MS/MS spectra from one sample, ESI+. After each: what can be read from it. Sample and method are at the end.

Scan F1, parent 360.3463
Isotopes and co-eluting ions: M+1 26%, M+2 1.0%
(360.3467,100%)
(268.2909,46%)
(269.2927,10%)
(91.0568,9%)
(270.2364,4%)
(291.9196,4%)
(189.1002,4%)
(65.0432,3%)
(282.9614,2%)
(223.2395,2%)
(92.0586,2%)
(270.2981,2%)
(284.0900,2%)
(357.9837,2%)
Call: Tentative composition C21H46NO3+. This spectrum alone may not be enough to confirm it. Elutes at 13.9 min. Collision energy 15.

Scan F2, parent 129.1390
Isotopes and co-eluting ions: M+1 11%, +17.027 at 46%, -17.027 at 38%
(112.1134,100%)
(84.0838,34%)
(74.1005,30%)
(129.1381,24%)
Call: Tentative composition C7H17N2+. Confidence 0.63. Elutes at 13.6 min. Collision energy 15.
Assigned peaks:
m/z 129.1381 C7H17N2+ (precursor)
m/z 112.1134 C7H14N+ (NH3 lost)
Candidates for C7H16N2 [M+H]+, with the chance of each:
0.10 1-Methylpyrrolidine-2-ethylamine, CN1CCCC1CCN
0.90 something else

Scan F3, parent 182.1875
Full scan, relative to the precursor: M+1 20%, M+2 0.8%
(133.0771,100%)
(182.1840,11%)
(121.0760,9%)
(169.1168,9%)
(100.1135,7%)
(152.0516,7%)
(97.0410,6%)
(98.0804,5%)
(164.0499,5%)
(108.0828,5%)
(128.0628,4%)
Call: Not annotated. Elutes at 13.4 min. Collision energy 15.

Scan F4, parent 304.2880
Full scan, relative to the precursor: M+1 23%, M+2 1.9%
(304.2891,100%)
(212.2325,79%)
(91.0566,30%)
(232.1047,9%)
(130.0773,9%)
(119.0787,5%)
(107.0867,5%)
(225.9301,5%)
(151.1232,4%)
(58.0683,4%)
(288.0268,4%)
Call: No annotation. Elutes at 14.1 min. Collision energy 15.

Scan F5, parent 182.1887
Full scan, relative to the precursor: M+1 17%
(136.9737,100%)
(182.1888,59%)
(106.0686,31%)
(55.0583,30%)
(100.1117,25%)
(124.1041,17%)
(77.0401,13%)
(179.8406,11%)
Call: Tentative composition C12H24N+. Some main peaks are unassigned, so the spectrum may be mixed. Elutes at 14.0 min. Collision energy 15.

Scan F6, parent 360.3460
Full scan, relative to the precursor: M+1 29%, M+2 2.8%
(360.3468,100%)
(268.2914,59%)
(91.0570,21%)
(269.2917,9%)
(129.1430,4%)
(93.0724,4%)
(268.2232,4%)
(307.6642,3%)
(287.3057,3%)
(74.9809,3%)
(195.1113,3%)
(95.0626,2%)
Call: Tentative composition C21H46NO3+. This spectrum alone may not be enough to confirm it. Elutes at 13.9 min. Collision energy 15.

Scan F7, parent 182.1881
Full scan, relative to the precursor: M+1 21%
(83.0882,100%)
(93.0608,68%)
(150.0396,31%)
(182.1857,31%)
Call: Tentative composition C12H24N+. Some main peaks are unassigned, so the spectrum may be mixed. Elutes at 13.8 min. Collision energy 15.

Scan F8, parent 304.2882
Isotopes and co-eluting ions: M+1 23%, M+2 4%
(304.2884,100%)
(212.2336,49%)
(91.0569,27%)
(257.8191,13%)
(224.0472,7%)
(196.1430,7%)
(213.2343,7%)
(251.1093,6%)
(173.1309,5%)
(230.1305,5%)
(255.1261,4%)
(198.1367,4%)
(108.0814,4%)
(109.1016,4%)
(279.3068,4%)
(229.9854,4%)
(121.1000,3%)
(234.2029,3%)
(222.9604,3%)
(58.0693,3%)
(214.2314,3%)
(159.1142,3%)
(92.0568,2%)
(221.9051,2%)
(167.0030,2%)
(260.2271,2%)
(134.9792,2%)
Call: Not annotated. Elutes at 14.0 min. Collision energy 15.

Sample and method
Instrument: Waters SYNAPT G2-S
